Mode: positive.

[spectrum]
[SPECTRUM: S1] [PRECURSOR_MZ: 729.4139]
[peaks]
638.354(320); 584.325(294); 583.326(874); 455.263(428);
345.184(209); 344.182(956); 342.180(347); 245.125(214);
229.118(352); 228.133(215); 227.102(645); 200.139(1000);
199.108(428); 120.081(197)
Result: Low-mass fragments fit 120.081 C8H10N+. Commonly read as 120.081 (phenylalanine immonium), though other structures fit. Formula: undetermined. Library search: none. tR 344 s.

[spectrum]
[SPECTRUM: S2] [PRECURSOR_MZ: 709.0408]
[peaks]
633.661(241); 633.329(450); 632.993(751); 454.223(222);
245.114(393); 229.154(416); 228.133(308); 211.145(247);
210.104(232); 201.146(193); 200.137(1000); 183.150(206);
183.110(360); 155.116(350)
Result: Formula: undetermined. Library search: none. tR 338 s.

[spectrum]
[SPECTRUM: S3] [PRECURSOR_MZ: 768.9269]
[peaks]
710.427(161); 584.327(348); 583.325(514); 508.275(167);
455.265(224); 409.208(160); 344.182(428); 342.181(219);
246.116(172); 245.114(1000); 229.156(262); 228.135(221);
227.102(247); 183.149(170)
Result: Formula: undetermined. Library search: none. tR 353 s.

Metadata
Species: Staphylococcus aureus
Acquired on: impact
Run details: medium: CA-MHB; method: positive polarity, MS2; strain: LAC; time: 3.5 h
Dataset: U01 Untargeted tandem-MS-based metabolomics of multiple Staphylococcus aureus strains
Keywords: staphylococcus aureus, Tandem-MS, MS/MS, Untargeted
